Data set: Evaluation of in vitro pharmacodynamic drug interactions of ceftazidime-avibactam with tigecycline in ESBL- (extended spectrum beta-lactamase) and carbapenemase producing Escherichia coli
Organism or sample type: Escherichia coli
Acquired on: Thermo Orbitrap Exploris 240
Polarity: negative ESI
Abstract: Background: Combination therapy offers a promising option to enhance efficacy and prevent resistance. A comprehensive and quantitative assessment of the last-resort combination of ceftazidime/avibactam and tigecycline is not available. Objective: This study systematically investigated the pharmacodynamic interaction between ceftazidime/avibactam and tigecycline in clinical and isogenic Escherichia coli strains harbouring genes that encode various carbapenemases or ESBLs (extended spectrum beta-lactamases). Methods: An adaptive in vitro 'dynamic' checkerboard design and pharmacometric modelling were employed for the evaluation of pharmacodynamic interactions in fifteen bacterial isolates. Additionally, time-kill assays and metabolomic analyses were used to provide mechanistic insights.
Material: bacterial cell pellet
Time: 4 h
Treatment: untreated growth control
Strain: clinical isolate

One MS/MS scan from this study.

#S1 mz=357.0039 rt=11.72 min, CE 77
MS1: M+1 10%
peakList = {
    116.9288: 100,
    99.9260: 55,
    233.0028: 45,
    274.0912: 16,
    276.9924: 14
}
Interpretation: Reads as inorganic or metal-containing ion. Confidence 0.80.
